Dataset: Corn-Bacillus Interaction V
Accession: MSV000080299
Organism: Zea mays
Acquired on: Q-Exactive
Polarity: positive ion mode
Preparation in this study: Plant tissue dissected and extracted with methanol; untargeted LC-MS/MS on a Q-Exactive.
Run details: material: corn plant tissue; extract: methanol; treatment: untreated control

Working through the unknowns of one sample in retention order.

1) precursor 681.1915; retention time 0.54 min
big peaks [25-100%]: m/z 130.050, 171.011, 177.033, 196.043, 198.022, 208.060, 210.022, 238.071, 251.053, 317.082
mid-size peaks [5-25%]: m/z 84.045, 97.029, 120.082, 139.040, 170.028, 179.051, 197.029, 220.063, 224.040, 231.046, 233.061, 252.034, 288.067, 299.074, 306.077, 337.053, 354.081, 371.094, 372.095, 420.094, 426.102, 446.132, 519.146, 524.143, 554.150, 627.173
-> Low-mass fragments fit 130.050 C5H8NO3+, 84.045 C4H6NO+. No formula scored well. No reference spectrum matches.

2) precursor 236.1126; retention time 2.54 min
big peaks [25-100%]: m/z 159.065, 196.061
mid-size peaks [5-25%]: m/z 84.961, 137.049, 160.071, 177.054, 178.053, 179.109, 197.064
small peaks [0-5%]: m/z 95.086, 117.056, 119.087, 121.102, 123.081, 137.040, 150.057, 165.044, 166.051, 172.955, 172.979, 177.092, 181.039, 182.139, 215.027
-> Ion formula probably C9H18NO6+. Another ion of the same compound would help confirm this. Much of the strong signal is not assigned to this ion.

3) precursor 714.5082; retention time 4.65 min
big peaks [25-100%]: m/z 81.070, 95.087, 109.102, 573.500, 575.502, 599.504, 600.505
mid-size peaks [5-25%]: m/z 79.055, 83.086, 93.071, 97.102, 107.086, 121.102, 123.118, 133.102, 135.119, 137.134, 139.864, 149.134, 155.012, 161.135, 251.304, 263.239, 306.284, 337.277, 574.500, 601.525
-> Ion formula probably C39H73NO8P+.
Peaks: 79.055: C6H7+; 81.070: C6H9+; 83.086: C6H11+; 93.071: C7H9+; 97.102: C7H13+; 107.086: C8H11+; 121.102: C9H13+; 123.118: C9H15+; 133.102: C10H13+; 573.500: C34H70O4P+; 575.502: C37H67O4+

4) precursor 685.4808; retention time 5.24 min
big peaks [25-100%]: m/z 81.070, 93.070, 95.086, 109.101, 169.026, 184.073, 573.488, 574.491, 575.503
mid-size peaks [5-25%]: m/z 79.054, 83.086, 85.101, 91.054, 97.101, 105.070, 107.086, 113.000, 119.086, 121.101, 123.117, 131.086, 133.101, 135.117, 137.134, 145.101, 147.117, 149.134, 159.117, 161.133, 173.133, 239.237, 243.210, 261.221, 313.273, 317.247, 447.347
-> Tentatively CCC=CCC=CCC=CCCCCCCCC(=O)OC(COC(=O)CCCCCCCCCCCCCCC)COP(=O)(O)OC or a related isomer (C38H69O8P, [M+H]+).
Peaks: 79.054: C6H7+; 81.070: C6H9+; 83.086: C6H11+; 85.101: C6H13+; 91.054: C7H7+; 93.070: C7H9+; 95.086: C7H11+; 97.101: C7H13+; 105.070: C8H9+; 107.086: C8H11+; 109.101: C8H13+; 113.000: CH6O4P+; 119.086: C9H11+; 121.101: C9H13+; 123.117: C9H15+; 131.086: C10H11+; 133.101: C10H13+; 135.117: C10H15+; 145.101: C11H13+; 147.117: C11H15+; 159.117: C12H15+; 161.133: C12H17+; 169.026: C4H10O5P+; 173.133: C13H17+; 184.073: C9H12O4+•; 239.237: C16H31O+; 243.210: C18H27+; 261.221: C18H29O+; 313.273: C19H37O3+; 317.247: C21H33O2+; 447.347: C28H47O4+; 573.488: C37H65O4+; 575.503: C37H67O4+
Candidates for C38H69O8P [M+H]+, with the chance of each: CCC=CCC=CCC=CCCCCCCCC(=O)OC(COC(=O)CCCCCCCCCCCCCCC)COP(=O)(O)OC 0.53; CCC=CCC=CCC=CCCCCCCCC(=O)OCC(COP(=O)(O)OC)OC(=O)CCCCCCCCCCCCCCC (in silico) 0.03; something else 0.44

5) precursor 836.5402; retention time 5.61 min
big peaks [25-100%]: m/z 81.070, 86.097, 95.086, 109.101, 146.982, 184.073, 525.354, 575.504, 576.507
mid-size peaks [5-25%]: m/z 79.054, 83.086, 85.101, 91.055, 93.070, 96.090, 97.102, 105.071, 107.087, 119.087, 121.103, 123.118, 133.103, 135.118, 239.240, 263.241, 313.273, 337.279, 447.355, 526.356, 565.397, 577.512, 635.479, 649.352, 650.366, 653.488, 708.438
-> Low-mass fragments fit 109.101 C8H13+, 95.086 C7H11+, 93.070 C7H9+, 86.097 C5H12N+, 85.101 C6H13+, 83.086 C6H11+, 81.070 C6H9+, 79.054 C6H7+. No formula scored well. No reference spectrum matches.

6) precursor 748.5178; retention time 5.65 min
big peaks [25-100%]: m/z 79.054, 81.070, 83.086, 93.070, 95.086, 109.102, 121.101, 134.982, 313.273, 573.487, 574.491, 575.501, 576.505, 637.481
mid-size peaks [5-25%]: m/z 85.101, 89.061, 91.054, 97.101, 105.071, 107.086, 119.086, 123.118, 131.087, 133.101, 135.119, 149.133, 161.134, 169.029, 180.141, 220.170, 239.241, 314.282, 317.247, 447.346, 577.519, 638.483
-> Low-mass fragments fit 149.133 C11H17+, 133.101 C10H13+, 121.101 C9H13+, 119.086 C9H11+, 107.086 C8H11+, 97.101 C7H13+, 95.086 C7H11+, 93.070 C7H9+, 91.054 C7H7+, 89.061 C4H9O2+, 85.101 C6H13+, 83.086 C6H11+, 81.070 C6H9+, 79.054 C6H7+. Possible markers: 91.054 (benzyl or tropylium). No formula scored well. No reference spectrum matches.

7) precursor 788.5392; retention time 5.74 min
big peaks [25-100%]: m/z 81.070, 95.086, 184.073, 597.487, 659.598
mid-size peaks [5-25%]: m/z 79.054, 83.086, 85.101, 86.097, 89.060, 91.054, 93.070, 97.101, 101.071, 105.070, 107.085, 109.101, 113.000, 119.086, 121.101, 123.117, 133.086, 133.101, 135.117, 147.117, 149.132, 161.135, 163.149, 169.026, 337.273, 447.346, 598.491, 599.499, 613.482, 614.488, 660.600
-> Low-mass fragments fit 163.149 C12H19+, 149.132 C11H17+, 147.117 C11H15+, 135.117 C10H15+, 133.101 C10H13+, 133.086 C6H13O3+, 123.117 C9H15+, 121.101 C9H13+, 119.086 C9H11+, 109.101 C8H13+, 107.085 C8H11+, 105.070 C8H9+, 101.071 C4H9N2O+, 97.101 C7H13+, 95.086 C7H11+, 93.070 C7H9+, 91.054 C7H7+, 89.060 C4H9O2+, 86.097 C5H12N+, 85.101 C6H13+, 83.086 C6H11+, 81.070 C6H9+, 79.054 C6H7+. No formula scored well. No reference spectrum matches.

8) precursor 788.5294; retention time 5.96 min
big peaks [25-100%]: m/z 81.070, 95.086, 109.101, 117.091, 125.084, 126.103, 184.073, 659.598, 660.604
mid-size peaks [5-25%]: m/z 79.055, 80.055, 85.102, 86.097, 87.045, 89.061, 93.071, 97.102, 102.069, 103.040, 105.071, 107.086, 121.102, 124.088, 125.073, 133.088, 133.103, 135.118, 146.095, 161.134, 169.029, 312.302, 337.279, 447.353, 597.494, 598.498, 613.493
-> Low-mass fragments fit 109.101 C8H13+, 107.086 C8H11+, 103.040 C4H7O3+, 97.102 C7H13+, 95.086 C7H11+, 93.071 C7H9+, 86.097 C5H12N+, 85.102 C6H13+, 81.070 C6H9+, 79.055 C6H7+. No formula scored well. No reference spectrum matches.

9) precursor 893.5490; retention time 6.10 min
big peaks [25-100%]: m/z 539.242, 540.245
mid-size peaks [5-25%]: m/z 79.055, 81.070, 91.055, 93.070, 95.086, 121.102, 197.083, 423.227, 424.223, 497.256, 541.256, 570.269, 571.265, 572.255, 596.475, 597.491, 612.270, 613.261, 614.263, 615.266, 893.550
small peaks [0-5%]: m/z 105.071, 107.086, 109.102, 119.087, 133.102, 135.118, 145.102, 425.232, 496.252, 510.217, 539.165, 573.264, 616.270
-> Low-mass fragments fit 95.086 C7H11+, 93.070 C7H9+, 91.055 C7H7+, 81.070 C6H9+, 79.055 C6H7+. No formula scored well. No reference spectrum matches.

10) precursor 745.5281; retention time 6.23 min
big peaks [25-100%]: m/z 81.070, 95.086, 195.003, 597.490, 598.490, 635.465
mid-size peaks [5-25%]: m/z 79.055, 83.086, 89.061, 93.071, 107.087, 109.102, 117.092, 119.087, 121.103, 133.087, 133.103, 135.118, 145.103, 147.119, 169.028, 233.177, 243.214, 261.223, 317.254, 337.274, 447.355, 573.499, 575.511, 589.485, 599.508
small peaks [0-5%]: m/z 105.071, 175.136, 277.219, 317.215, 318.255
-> Low-mass fragments fit 95.086 C7H11+, 89.061 C4H9O2+, 83.086 C6H11+, 81.070 C6H9+, 79.055 C6H7+. Possible markers: 89.061 (polyethylene glycol unit). No formula scored well. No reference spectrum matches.

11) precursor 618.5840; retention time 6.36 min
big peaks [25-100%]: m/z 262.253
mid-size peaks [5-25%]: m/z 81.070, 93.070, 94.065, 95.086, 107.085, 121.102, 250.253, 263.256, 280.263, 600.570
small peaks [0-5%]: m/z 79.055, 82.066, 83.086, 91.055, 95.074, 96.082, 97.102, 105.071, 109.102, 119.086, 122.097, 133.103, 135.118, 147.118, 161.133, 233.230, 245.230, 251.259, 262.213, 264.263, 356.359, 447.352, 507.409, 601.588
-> Tentatively the lipid Cer 40:3;O2 (C40H75NO3, [M+H]+).
Peaks: 81.070: C6H9+; 93.070: C7H9+; 94.065: C6H8N+; 95.086: C7H11+; 107.085: C8H11+; 119.086: C9H11+; 250.253: C17H32N+; 262.253: C18H32N+; 280.263: C18H34NO+; 600.570: C40H74NO2+ loss of H2O

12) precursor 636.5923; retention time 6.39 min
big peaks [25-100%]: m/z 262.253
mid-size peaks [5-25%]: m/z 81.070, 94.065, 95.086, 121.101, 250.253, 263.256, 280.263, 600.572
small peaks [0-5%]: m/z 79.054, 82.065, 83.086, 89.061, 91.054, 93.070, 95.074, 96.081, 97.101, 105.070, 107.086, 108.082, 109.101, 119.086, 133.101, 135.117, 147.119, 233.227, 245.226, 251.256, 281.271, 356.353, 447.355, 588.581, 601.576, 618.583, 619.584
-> Tentatively the lipid Cer 40:2;O3 (C40H77NO4, [M+H]+).
Peaks: 79.054: C6H7+; 81.070: C6H9+; 93.070: C7H9+; 94.065: C6H8N+; 95.086: C7H11+; 119.086: C9H11+; 121.101: C9H13+; 250.253: C17H32N+; 262.253: C18H32N+; 280.263: C18H34NO+; 600.572: C40H74NO2+ loss of 2 H2O

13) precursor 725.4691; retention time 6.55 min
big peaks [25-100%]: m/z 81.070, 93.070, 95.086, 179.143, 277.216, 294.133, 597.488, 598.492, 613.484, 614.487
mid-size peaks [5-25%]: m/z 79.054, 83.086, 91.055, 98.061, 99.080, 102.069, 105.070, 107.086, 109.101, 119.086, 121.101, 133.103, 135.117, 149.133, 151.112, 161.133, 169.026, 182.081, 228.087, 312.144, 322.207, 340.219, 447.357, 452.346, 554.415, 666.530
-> Low-mass fragments fit 161.133 C12H17+, 151.112 C10H15O+, 149.133 C11H17+, 135.117 C10H15+, 121.101 C9H13+, 119.086 C9H11+, 109.101 C8H13+, 107.086 C8H11+, 105.070 C8H9+, 98.061 C5H8NO+, 95.086 C7H11+, 93.070 C7H9+, 91.055 C7H7+, 83.086 C6H11+, 81.070 C6H9+, 79.054 C6H7+. No formula scored well. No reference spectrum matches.

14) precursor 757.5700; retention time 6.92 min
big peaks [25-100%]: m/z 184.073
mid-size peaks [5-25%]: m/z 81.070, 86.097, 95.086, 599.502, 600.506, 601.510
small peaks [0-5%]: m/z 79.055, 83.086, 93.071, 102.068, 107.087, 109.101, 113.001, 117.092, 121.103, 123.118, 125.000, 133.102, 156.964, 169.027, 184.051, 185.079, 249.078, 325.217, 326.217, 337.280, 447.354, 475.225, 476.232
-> Low-mass fragments fit 95.086 C7H11+, 86.097 C5H12N+, 81.070 C6H9+. No formula scored well. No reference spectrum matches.

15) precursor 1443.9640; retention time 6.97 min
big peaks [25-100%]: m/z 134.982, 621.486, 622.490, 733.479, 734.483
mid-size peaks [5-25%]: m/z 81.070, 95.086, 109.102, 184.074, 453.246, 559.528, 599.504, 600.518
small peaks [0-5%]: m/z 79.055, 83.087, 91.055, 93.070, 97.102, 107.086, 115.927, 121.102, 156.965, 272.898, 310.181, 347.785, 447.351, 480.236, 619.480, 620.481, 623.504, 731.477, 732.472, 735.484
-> Ion formula probably C80H142NaO16P2+. Another ion of the same compound would help confirm this. Much of the strong signal is not assigned to this ion.
